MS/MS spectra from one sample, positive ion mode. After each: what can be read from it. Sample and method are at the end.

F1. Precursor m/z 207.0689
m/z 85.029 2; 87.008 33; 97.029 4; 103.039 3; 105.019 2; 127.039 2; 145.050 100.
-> Ion C8H15O4S+, likely [M]+ of C8H15O4S; structure open. Estimated probability 0.85. Retention 0.8 min.
Chance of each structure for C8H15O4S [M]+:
C[S+](C)CCCOC(=O)CC(=O)O (in silico) 0.17
other 0.83
Fragment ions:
m/z 87.008 C3H3O3+
m/z 145.050 C6H9O4+ loss of C2H6S

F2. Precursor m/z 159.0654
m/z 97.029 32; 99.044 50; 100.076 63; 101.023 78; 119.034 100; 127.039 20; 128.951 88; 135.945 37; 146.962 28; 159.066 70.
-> Best ion formula, uncertain: C7H11O4+. Possibly formed in the source. Estimated probability 0.77. Retention 1.0 min.
Fragment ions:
m/z 97.029 C5H5O2+ loss of C2H6O2
m/z 99.044 C5H7O2+ loss of C2H4O2
m/z 101.023 C4H5O3+ loss of C3H6O
m/z 119.034 C4H7O4+ loss of C3H4
m/z 127.039 C6H7O3+ loss of CH4O
m/z 159.066 C7H11O4+ precursor

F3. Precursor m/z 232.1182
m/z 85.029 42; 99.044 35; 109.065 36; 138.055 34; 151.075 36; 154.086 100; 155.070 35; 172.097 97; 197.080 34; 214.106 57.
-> Ion C10H18NO5+, likely [M+H]+ of C10H17NO5; structure open. Estimated probability 0.85. Retention 1.6 min.
Fragment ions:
m/z 85.029 C4H5O2+
m/z 99.044 C5H7O2+
m/z 109.065 C7H9O+
m/z 138.055 C7H8NO2+ loss of C3H10O3
m/z 151.075 C9H11O2+ loss of CH7NO3
m/z 154.086 C8H12NO2+ loss of C2H6O3
m/z 155.070 C8H11O3+ loss of C2H7NO2
m/z 172.097 C8H14NO3+ loss of C2H4O2
m/z 197.080 C10H13O4+ loss of H2O + NH3

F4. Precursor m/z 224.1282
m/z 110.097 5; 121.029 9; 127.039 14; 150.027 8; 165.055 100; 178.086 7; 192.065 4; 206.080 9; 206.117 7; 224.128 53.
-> Ion C12H18NO3+, likely [M]+ of C12H18NO3; structure open. Likely class: Benzene and substituted derivatives. Estimated probability 0.84. Retention 1.7 min.
Fragment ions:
m/z 110.097 C7H12N+
m/z 121.029 C7H5O2+
m/z 127.039 C6H7O3+ loss of C6H11N
m/z 165.055 C9H9O3+ loss of C3H9N
m/z 178.086 C10H12NO2+ loss of C2H6O
m/z 206.117 C12H16NO2+ loss of H2O
m/z 224.128 C12H18NO3+ precursor

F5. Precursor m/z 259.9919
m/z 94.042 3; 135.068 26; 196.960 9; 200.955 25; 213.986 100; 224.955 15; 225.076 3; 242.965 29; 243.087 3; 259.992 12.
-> [M+H]+ of C9H10BrNO3, probably 3-Bromo-tyrosine, NC(Cc1ccc(O)c(Br)c1)C(=O)O. Likely class: Carboxylic acids and derivatives. Estimated probability 0.74. Retention 1.9 min.
Chance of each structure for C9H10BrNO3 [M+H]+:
3-Bromo-tyrosine, NC(Cc1ccc(O)c(Br)c1)C(=O)O 0.74
other 0.26
Fragment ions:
m/z 135.068 C8H9NO+•
m/z 196.960 C8H6BrO+ loss of CH5NO2
m/z 200.955 C7H6BrO2+ loss of C2H5NO
m/z 213.986 C8H9BrNO+ loss of CH2O2
m/z 224.955 C9H6BrO2+ loss of H2O + NH3
m/z 242.965 C9H8BrO3+ loss of NH3
m/z 259.992 C9H11BrNO3+ precursor

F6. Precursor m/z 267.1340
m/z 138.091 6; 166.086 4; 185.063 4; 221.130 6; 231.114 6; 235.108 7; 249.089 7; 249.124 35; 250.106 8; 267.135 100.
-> Ion C13H19N2O4+, likely [M+H]+ of C13H18N2O4; structure open. Estimated probability 0.73. Retention 2.1 min.
Fragment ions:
m/z 138.091 C8H12NO+
m/z 166.086 C9H12NO2+
m/z 231.114 C13H15N2O2+ loss of 2 H2O
m/z 235.108 C12H15N2O3+ loss of CH4O
m/z 249.124 C13H17N2O3+ loss of H2O
m/z 267.135 C13H19N2O4+ precursor

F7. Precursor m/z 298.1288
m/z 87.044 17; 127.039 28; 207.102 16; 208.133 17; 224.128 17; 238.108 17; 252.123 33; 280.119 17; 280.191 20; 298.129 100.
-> Ion C14H20NO6+, likely [M+H]+ of C14H19NO6; structure open. Estimated probability 0.73. Retention 2.9 min.
Chance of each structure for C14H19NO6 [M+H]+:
CC(=CC=CCC(=O)O)C1CNC(C(=O)O)C1CC(=O)O 0.19
COC(=O)CC1C(C(C)=CC=CC(=O)O)CNC1C(=O)O (in silico) 0.03
other 0.78
Fragment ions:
m/z 87.044 C4H7O2+
m/z 127.039 C6H7O3+
m/z 207.102 C12H15O3+ loss of C2H5NO3
m/z 208.133 C12H18NO2+ loss of C2H2O4
m/z 224.128 C12H18NO3+ loss of C2H2O3
m/z 238.108 C12H16NO4+ loss of C2H4O2
m/z 252.123 C13H18NO4+ loss of CH2O2
m/z 280.119 C14H18NO5+ loss of H2O
m/z 298.129 C14H20NO6+ precursor

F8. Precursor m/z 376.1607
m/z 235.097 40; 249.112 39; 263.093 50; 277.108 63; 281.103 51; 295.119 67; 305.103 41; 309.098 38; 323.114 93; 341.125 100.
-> Composition C16H26NO9+; not identified further. Estimated probability 1.00. Retention 3.6 min.
Fragment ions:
m/z 235.097 C13H15O4+
m/z 249.112 C14H17O4+
m/z 309.098 C15H17O7+ loss of CH9NO2

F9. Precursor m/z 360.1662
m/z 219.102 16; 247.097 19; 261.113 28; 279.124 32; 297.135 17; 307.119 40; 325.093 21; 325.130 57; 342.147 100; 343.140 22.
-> Ion C16H26NO8+, likely [M+NH4]+ of C16H22O8; structure open. Estimated probability 0.93. Retention 3.9 min.
Fragment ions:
m/z 219.102 C13H15O3+
m/z 247.097 C14H15O4+
m/z 261.113 C15H17O4+ loss of CH9NO4
m/z 279.124 C15H19O5+ loss of CH7NO3
m/z 297.135 C15H21O6+ loss of CH5NO2
m/z 307.119 C16H19O6+ loss of 2 H2O + NH3
m/z 343.140 C16H23O8+ loss of NH3

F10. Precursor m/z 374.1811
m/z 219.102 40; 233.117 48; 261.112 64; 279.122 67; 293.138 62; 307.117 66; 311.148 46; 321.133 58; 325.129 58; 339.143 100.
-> Ion C17H28NO8+, likely [M+NH4]+ of C17H24O8; structure open. Estimated probability 0.98. Retention 5.8 min.
Fragment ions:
m/z 233.117 C14H17O3+
m/z 261.112 C15H17O4+
m/z 279.122 C15H19O5+ loss of C2H9NO3
m/z 293.138 C16H21O5+ loss of CH7NO3
m/z 307.117 C16H19O6+ loss of CH9NO2
m/z 311.148 C16H23O6+ loss of CH5NO2
m/z 321.133 C17H21O6+ loss of 2 H2O + NH3
m/z 325.129 C16H21O7+ loss of CH7NO

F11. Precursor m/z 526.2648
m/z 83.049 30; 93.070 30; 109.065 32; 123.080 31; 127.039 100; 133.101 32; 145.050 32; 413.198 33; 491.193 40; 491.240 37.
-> Best ion formula, uncertain: C26H40NO10+. Estimated probability 0.54. Retention 7.1 min.
Fragment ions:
m/z 83.049 C5H7O+
m/z 93.070 C7H9+
m/z 109.065 C7H9O+
m/z 123.080 C8H11O+
m/z 127.039 C6H7O3+
m/z 133.101 C10H13+
m/z 145.050 C6H9O4+

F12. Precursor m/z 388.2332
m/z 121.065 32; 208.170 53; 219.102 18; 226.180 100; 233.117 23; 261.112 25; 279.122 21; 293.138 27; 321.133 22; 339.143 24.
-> Best ion formula, uncertain: C19H34NO7+. Estimated probability 0.77. Retention 7.4 min.
Fragment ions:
m/z 121.065 C8H9O+
m/z 208.170 C13H22NO+
m/z 226.180 C13H24NO2+
m/z 293.138 C16H21O5+ loss of C3H13NO2

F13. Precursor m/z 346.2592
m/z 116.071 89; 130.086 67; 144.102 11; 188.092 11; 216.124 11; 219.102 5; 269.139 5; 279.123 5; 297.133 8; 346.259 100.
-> Best ion formula, uncertain: C18H36NO5+. Estimated probability 0.61. Retention 7.6 min.
Fragment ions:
m/z 116.071 C5H10NO2+
m/z 130.086 C6H12NO2+
m/z 144.102 C7H14NO2+
m/z 188.092 C8H14NO4+
m/z 216.124 C10H18NO4+
m/z 346.259 C18H36NO5+ precursor

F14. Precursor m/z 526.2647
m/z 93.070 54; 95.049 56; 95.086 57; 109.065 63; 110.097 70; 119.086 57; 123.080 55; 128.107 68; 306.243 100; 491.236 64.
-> Best ion formula, uncertain: C26H40NO10+. Estimated probability 0.58. Retention 7.7 min.
Fragment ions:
m/z 93.070 C7H9+
m/z 95.049 C6H7O+
m/z 95.086 C7H11+
m/z 109.065 C7H9O+
m/z 119.086 C9H11+
m/z 123.080 C8H11O+
m/z 306.243 C19H32NO2+

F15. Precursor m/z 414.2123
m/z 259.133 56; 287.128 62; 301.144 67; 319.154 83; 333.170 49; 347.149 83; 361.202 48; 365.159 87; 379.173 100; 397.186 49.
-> Ion C20H32NO8+, likely [M+NH4]+ of C20H28O8; structure open. Estimated probability 0.98. Retention 7.8 min.
Fragment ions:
m/z 287.128 C17H19O4+
m/z 301.144 C18H21O4+
m/z 319.154 C18H23O5+ loss of C2H9NO3
m/z 333.170 C19H25O5+ loss of CH7NO3
m/z 347.149 C19H23O6+ loss of CH9NO2
m/z 365.159 C19H25O7+ loss of CH7NO
m/z 397.186 C20H29O8+ loss of NH3

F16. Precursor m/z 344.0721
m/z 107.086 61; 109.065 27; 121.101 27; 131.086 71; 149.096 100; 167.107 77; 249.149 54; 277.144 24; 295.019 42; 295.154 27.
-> By mass alone: 131.086 C10H11+, 121.101 C9H13+, 109.065 C7H9O+, 107.086 C8H11+. Tentative formulas, best first: C8H20NNaO10P+, score 0.09. Retention 8.0 min.

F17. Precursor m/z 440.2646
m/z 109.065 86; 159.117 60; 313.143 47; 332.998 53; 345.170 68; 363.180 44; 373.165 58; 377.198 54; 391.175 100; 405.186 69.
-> Ion C23H38NO7+, likely [M+NH4]+ of C23H34O7; structure open. Estimated probability 0.71. Retention 8.3 min.
Fragment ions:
m/z 109.065 C7H9O+
m/z 159.117 C12H15+
m/z 345.170 C20H25O5+ loss of C3H13NO2
m/z 363.180 C20H27O6+ loss of C3H11NO

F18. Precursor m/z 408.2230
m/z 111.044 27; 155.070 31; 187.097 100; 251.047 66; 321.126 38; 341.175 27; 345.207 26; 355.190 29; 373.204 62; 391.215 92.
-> Best ion formula, uncertain: C18H34NO9+. Much of the strong signal is not assigned to this ion. Retention 8.4 min.

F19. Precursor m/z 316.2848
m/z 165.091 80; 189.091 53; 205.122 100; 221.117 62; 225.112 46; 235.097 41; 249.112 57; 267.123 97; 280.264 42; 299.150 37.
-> Best ion formula, uncertain: C18H38NO3+. The call may need more than this one scan. Much of the strong signal is not assigned to this ion. Retention 8.5 min.

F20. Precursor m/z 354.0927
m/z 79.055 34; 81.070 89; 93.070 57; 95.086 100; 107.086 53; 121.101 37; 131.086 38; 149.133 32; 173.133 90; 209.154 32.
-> By mass alone: 149.133 C11H17+, 131.086 C10H11+, 121.101 C9H13+, 107.086 C8H11+, 95.086 C7H11+, 93.070 C7H9+, 81.070 C6H9+, 79.055 C6H7+. Tentative formulas, best first: C17H21ClNO3S+, score 0.43. Retention 8.5 min.

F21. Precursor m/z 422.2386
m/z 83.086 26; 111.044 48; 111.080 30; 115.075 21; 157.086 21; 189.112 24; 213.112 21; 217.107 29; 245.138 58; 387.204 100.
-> Ion C19H36NO9+, likely [M+NH4]+ of C19H32O9; structure open. Estimated probability 0.97. Retention 8.6 min.
Fragment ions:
m/z 83.086 C6H11+
m/z 111.044 C6H7O2+
m/z 111.080 C7H11O+
m/z 115.075 C6H11O2+
m/z 157.086 C8H13O3+
m/z 189.112 C9H17O4+
m/z 213.112 C11H17O4+
m/z 217.107 C10H17O5+
m/z 245.138 C12H21O5+

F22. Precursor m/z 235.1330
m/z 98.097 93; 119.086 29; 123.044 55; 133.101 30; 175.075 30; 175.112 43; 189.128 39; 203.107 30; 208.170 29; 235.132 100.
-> Composition C14H19O3+; not identified further. Estimated probability 1.00. Retention 8.6 min.
Fragment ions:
m/z 119.086 C9H11+
m/z 123.044 C7H7O2+
m/z 133.101 C10H13+
m/z 175.075 C11H11O2+ loss of C3H8O
m/z 175.112 C12H15O+ loss of C2H4O2
m/z 189.128 C13H17O+ loss of CH2O2
m/z 203.107 C13H15O2+ loss of CH4O
m/z 235.132 C14H19O3+ precursor

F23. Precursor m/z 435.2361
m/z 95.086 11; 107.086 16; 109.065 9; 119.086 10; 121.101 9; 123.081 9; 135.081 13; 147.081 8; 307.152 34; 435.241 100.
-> By mass alone: 135.081 C9H11O+, 123.081 C8H11O+, 121.101 C9H13+, 119.086 C9H11+, 109.065 C7H9O+, 107.086 C8H11+, 95.086 C7H11+. Tentative formulas, best first: C22H36NaO7+, score 0.11. Retention 8.6 min.

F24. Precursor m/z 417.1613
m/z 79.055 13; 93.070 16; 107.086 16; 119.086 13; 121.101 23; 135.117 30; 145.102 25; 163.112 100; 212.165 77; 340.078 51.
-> By mass alone: 163.112 C11H15O+, 145.102 C11H13+, 135.117 C10H15+, 121.101 C9H13+, 119.086 C9H11+, 107.086 C8H11+, 93.070 C7H9+, 79.055 C6H7+. Tentative formulas, best first: C16H25N4O9+, score 0.15. Retention 8.8 min.

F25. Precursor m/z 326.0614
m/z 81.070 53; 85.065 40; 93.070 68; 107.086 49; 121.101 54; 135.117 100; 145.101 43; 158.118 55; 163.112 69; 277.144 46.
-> By mass alone: 121.101 C9H13+, 107.086 C8H11+, 93.070 C7H9+, 85.065 C5H9O+, 81.070 C6H9+. Tentative formulas, best first: C15H17ClNO3S+, score 0.45. Retention 8.8 min.

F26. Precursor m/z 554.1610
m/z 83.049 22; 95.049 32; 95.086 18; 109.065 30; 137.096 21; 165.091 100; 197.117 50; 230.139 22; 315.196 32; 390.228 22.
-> By mass alone: 165.091 C10H13O2+, 137.096 C9H13O+, 109.065 C7H9O+, 95.086 C7H11+, 95.049 C6H7O+, 83.049 C5H7O+. Retention 9.0 min.

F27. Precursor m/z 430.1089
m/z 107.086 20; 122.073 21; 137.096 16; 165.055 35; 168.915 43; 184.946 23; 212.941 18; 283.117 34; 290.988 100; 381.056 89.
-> By mass alone: 137.096 C9H13O+, 107.086 C8H11+. Retention 9.3 min.

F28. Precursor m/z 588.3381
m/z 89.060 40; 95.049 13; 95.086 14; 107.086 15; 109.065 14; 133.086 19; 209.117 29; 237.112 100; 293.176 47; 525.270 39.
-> Ion C29H50NO11+, likely [M+NH4]+ of C29H46O11; structure open. Estimated probability 0.84. Retention 9.4 min.
Fragment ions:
m/z 89.060 C4H9O2+
m/z 95.049 C6H7O+
m/z 95.086 C7H11+
m/z 107.086 C8H11+
m/z 109.065 C7H9O+
m/z 133.086 C6H13O3+
m/z 209.117 C12H17O3+
m/z 237.112 C13H17O4+
m/z 293.176 C17H25O4+
m/z 525.270 C27H41O10+ loss of C2H9NO

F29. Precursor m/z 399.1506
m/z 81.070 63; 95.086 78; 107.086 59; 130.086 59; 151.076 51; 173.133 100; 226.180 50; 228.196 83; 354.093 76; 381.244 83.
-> Losses from the precursor: C2H7N to 354.093. By mass alone: 173.133 C13H17+, 151.076 C9H11O2+, 130.086 C6H12NO2+, 107.086 C8H11+, 95.086 C7H11+, 81.070 C6H9+. Retention 9.5 min.

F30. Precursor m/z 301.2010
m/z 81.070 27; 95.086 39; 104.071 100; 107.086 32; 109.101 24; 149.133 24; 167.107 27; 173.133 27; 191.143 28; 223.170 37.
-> Ion C16H29O5+, likely [M+H]+ of C16H28O5; structure open. Estimated probability 0.86. Retention 9.6 min.
Fragment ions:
m/z 81.070 C6H9+
m/z 95.086 C7H11+
m/z 107.086 C8H11+
m/z 109.101 C8H13+
m/z 149.133 C11H17+
m/z 167.107 C10H15O2+
m/z 173.133 C13H17+
m/z 191.143 C13H19O+
m/z 223.170 C14H23O2+ loss of C2H6O3

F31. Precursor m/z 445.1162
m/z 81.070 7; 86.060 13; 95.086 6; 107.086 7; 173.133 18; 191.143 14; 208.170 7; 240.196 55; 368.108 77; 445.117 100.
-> By mass alone: 173.133 C13H17+, 107.086 C8H11+, 95.086 C7H11+, 86.060 C4H8NO+, 81.070 C6H9+. Retention 9.8 min.

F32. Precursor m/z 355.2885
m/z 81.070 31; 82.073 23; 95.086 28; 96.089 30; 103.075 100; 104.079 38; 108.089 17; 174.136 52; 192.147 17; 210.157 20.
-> By mass alone: 103.075 C5H11O2+, 95.086 C7H11+, 81.070 C6H9+. Retention 9.8 min.

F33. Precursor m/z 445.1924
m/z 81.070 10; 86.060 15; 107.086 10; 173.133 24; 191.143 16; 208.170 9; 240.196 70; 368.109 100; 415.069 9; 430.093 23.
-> By mass alone: 173.133 C13H17+, 107.086 C8H11+, 86.060 C4H8NO+, 81.070 C6H9+. Tentative formulas, best first: C27H26FN2O3+, score 0.10. Retention 9.8 min.

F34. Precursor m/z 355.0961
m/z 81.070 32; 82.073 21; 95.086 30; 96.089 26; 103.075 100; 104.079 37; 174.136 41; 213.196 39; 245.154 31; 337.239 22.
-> By mass alone: 103.075 C5H11O2+, 95.086 C7H11+, 81.070 C6H9+. Retention 9.8 min.

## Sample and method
Source given for the study: Ocean Environmental Samples
MS platform: Q Exactive
Method: Q Exactive LC-MS
Study: 220420 PlumesBlooms EnvMetabOrbi
Tags: Ocean
